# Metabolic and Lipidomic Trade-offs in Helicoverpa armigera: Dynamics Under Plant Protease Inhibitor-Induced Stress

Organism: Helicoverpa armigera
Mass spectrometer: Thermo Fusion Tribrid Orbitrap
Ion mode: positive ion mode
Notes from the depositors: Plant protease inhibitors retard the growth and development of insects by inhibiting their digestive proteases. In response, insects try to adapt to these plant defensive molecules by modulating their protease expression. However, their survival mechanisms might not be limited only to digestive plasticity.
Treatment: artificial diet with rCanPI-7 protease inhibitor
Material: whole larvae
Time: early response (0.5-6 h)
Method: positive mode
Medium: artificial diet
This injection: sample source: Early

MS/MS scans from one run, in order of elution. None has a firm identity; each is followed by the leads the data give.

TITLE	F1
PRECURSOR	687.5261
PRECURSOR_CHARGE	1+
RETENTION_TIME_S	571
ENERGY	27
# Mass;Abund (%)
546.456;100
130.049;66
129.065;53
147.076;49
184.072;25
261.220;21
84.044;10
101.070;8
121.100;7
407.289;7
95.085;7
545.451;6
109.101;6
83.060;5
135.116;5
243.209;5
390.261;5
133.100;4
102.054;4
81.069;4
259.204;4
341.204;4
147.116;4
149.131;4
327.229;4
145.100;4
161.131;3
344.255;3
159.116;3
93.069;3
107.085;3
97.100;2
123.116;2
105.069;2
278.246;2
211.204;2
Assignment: Tentatively CCCCCC=CCC=CCCCCCCCC(=O)OC(C)CCCC=CCC=CCCCCCCCC(=O)NC(CCC(N)=O)C(=O)O or a related isomer (C41H70N2O6, [M+H]+).
Peak formulas, by exact mass: 81.069 C6H9+; 83.060 C4H7N2+; 84.044 C4H6NO+; 95.085 C7H11+; 101.070 C4H9N2O+; 102.054 C4H8NO2+; 109.101 C8H13+; 121.100 C9H13+; 129.065 C5H9N2O2+; 130.049 C5H8NO3+; 133.100 C10H13+; 135.116 C10H15+; 147.076 C5H11N2O3+; 147.116 C11H15+; 243.209 C18H27+; 259.204 C18H27O+; 261.220 C18H29O+; 341.204 C17H29N2O5+; 390.261 C23H36NO4+; 407.289 C23H39N2O4+
Possible structures for C41H70N2O6 [M+H]+ (probability): CCCCCC=CCC=CCCCCCCCC(=O)OC(C)CCCC=CCC=CCCCCCCCC(=O)NC(CCC(N)=O)C(=O)O 0.28; CCCCCC=CCC=CCCCCCCCC(=O)OC(C=CCC=CCCCCC)CCCCCCC(=O)NC(CCC(N)=O)C(=O)O (in silico) 0.04; other 0.68

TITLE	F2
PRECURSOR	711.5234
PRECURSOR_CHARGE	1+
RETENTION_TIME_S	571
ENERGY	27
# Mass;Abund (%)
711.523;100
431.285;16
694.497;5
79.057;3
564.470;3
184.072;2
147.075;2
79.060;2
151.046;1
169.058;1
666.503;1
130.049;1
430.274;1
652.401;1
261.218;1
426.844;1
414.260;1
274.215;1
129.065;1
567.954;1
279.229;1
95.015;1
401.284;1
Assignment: Low-mass fragments fit 130.049 C5H8NO3+.

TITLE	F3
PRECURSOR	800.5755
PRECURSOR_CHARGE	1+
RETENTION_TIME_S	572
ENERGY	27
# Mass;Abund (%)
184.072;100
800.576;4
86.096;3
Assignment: Best ion formula, uncertain: C44H83NO9P+. Class: Glycerophospholipids.
Peak formulas, by exact mass: 184.072 C5H15NO4P+; 800.576 precursor

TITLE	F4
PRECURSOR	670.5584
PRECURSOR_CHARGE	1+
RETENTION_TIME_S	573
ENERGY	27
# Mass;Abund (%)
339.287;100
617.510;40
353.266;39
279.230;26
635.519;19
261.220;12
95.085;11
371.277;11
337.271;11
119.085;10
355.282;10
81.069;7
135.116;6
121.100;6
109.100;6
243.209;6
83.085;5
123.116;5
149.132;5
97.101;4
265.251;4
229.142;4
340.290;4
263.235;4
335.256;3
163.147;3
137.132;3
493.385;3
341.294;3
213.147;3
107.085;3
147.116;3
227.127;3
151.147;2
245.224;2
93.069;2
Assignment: Best ion formula, uncertain: C39H76NO7+.
Peak formulas, by exact mass: 81.069 C6H9+; 83.085 C6H11+; 95.085 C7H11+; 97.101 C7H13+; 109.100 C8H13+; 119.085 C9H11+; 121.100 C9H13+; 123.116 C9H15+; 135.116 C10H15+; 149.132 C11H17+; 243.209 C18H27+; 261.220 C18H29O+; 265.251 C18H33O+; 279.230 C18H31O2+; 337.271 C21H37O3+; 339.287 C21H39O3+; 353.266 C21H37O4+; 355.282 C21H39O4+; 371.277 C21H39O5+; 617.510 C39H69O5+; 635.519 C39H71O6+

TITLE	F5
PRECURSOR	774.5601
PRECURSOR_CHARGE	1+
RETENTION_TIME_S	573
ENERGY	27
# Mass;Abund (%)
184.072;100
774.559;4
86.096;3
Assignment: Likely the lipid PC 34:2;O (C42H80NO9P, [M+H]+).
Peak formulas, by exact mass: 184.072 C5H15NO4P+; 774.559 precursor

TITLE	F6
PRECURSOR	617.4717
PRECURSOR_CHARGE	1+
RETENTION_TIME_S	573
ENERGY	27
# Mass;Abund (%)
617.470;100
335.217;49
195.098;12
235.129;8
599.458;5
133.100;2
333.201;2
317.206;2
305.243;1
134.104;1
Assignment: Ion C36H66NaO6+, likely [M+Na]+ of C36H66O6; structure open. Class: Fatty Acyls.
Peak formulas, by exact mass: 133.100 C10H13+; 195.098 C9H16NaO3+; 235.129 C12H20NaO3+; 335.217 C18H32NaO4+; 599.458 C36H64NaO5+; 617.470 precursor

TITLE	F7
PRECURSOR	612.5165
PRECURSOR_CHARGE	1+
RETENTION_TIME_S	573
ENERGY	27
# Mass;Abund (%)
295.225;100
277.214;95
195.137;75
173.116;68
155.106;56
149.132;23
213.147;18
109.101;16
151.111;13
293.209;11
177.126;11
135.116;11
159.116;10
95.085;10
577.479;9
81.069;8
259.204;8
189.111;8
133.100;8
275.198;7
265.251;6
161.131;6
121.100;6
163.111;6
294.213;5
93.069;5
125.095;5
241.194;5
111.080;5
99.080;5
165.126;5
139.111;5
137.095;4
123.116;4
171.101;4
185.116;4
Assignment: Ion C36H70NO6+, likely [M+NH4]+ of C36H66O6; structure open. Class: Fatty Acyls.
Peak formulas, by exact mass: 81.069 C6H9+; 93.069 C7H9+; 95.085 C7H11+; 99.080 C6H11O+; 109.101 C8H13+; 111.080 C7H11O+; 121.100 C9H13+; 123.116 C9H15+; 125.095 C8H13O+; 133.100 C10H13+; 135.116 C10H15+; 137.095 C9H13O+; 139.111 C9H15O+; 149.132 C11H17+; 151.111 C10H15O+; 155.106 C9H15O2+; 159.116 C12H15+; 161.131 C12H17+; 163.111 C11H15O+; 165.126 C11H17O+; 171.101 C9H15O3+; 173.116 C9H17O3+; 177.126 C12H17O+; 185.116 C10H17O3+; 189.111 C9H17O4+; 195.137 C12H19O2+; 213.147 C12H21O3+; 241.194 C18H25+; 259.204 C18H27O+; 265.251 C18H33O+; 275.198 C18H27O2+; 277.214 C18H29O2+; 293.209 C18H29O3+; 295.225 C18H31O3+; 577.479 C36H65O5+

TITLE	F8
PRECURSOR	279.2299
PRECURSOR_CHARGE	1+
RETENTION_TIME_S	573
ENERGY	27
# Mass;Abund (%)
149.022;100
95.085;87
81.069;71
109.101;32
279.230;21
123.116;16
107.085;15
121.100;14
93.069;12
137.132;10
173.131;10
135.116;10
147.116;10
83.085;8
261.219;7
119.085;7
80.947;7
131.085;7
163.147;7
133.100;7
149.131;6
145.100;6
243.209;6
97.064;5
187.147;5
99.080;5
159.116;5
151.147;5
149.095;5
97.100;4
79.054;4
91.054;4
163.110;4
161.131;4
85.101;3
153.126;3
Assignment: The ion is C18H31O2+. Class: Fatty Acyls.
Peak formulas, by exact mass: 79.054 C6H7+; 81.069 C6H9+; 83.085 C6H11+; 93.069 C7H9+; 95.085 C7H11+; 97.064 C6H9O+; 97.100 C7H13+; 99.080 C6H11O+; 107.085 C8H11+; 109.101 C8H13+; 119.085 C9H11+; 121.100 C9H13+; 123.116 C9H15+; 131.085 C10H11+; 133.100 C10H13+; 135.116 C10H15+; 137.132 C10H17+; 145.100 C11H13+; 147.116 C11H15+; 149.095 C10H13O+; 149.131 C11H17+; 151.147 C11H19+; 163.147 C12H19+; 243.209 C18H27+; 261.219 C18H29O+; 279.230 precursor

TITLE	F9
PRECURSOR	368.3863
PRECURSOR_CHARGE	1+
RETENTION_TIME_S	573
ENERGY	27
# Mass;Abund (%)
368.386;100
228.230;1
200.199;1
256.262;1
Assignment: Tentatively N-octylhexadecanamide, CCCCCCCCCCCCCCCC(=O)NCCCCCCCC or a related isomer (C24H49NO, [M+H]+). Class: Fatty Acyls.
Peak formulas, by exact mass: 200.199 C12H26NO+; 228.230 C14H30NO+; 256.262 C16H34NO+; 368.386 precursor
Possible structures for C24H49NO [M+H]+ (probability): N-dodecyldodecanamide, CCCCCCCCCCCCNC(=O)CCCCCCCCCCC 0.27; N-octylhexadecanamide, CCCCCCCCCCCCCCCC(=O)NCCCCCCCC 0.16; N-decyltetradecanamide, CCCCCCCCCCCCCC(=O)NCCCCCCCCCC 0.10; other 0.47

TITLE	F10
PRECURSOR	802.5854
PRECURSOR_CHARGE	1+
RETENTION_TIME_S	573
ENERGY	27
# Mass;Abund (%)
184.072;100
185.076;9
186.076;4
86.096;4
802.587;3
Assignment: Best ion formula, uncertain: C44H83NO9P+. What was isolated is the M+2 isotope of that ion.

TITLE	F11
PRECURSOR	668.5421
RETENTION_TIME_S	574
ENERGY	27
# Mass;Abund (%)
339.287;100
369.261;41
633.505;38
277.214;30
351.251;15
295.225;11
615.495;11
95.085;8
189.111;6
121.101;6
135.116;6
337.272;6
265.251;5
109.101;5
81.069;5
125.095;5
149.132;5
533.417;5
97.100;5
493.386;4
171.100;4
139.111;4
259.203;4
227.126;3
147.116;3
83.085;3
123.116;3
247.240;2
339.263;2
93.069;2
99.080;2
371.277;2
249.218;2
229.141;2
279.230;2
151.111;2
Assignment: Best ion formula, uncertain: C39H74NO7+.
Peak formulas, by exact mass: 81.069 C6H9+; 95.085 C7H11+; 97.100 C7H13+; 109.101 C8H13+; 121.101 C9H13+; 125.095 C8H13O+; 135.116 C10H15+; 149.132 C11H17+; 189.111 C9H17O4+; 265.251 C18H33O+; 277.214 C18H29O2+; 295.225 C18H31O3+; 337.272 C21H37O3+; 339.287 C21H39O3+; 351.251 C21H35O4+; 369.261 C21H37O5+; 493.386 C30H53O5+; 615.495 C39H67O5+; 633.505 C39H69O6+

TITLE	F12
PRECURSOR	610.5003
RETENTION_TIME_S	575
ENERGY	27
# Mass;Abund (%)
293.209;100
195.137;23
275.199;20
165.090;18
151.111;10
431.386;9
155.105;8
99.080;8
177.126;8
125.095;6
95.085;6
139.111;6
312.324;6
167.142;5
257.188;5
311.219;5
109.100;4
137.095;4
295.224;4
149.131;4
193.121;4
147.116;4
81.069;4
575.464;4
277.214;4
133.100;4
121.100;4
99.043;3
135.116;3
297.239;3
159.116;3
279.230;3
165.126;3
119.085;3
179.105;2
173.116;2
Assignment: Low-mass fragments fit 95.085 C7H11+. Formula candidates: C36H68NO6+ (100% of fragment height).

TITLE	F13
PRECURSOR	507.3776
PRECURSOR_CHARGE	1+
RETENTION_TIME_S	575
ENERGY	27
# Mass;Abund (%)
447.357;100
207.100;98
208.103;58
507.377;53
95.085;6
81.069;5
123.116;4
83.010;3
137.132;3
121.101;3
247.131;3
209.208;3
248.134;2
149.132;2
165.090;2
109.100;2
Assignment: Ion C32H52NaO3+, likely [M+Na]+ of C32H52O3; structure open. A better scan would help confirm this.
Peak formulas, by exact mass: 81.069 C6H9+; 95.085 C7H11+; 207.100 C12H15O3+; 447.357 C30H48NaO+; 507.377 precursor

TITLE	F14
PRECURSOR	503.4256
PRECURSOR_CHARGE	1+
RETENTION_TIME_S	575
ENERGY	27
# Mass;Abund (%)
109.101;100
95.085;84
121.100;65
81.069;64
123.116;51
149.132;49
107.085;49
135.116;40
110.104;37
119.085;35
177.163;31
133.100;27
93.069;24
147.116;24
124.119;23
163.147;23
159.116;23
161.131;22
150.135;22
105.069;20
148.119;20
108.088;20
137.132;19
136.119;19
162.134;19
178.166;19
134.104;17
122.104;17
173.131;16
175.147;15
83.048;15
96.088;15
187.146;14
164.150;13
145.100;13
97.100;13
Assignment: Ion C32H56NO3+, likely [M+NH4]+ of C32H52O3; structure open. What was isolated is the M+1 isotope of that ion.

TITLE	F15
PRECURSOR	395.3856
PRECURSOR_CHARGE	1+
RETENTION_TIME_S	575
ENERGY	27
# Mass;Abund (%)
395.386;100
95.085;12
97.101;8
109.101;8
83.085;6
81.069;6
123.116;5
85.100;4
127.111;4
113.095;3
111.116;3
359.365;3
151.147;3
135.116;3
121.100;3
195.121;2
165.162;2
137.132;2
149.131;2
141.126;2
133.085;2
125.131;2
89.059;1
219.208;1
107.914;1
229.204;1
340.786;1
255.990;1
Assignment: A weak lead: FA 26:1, C26H50O2, [M+H]+.
Peak formulas, by exact mass: 81.069 C6H9+; 83.085 C6H11+; 85.100 C6H13+; 95.085 C7H11+; 97.101 C7H13+; 109.101 C8H13+; 111.116 C8H15+; 113.095 C7H13O+; 121.100 C9H13+; 123.116 C9H15+; 125.131 C9H17+; 127.111 C8H15O+; 135.116 C10H15+; 137.132 C10H17+; 141.126 C9H17O+; 149.131 C11H17+; 151.147 C11H19+; 165.162 C12H21+; 359.365 C26H47+; 395.386 precursor

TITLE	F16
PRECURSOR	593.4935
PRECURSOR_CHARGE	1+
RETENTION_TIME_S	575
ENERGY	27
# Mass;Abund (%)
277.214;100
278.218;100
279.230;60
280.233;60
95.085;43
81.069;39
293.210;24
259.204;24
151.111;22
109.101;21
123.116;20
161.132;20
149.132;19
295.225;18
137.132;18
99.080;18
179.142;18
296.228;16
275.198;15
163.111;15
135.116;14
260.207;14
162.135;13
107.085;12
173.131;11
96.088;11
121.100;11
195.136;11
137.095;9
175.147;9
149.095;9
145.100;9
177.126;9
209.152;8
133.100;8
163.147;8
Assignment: Best ion formula, uncertain: C36H66NO5+. What was isolated is the M+1 isotope of that ion.
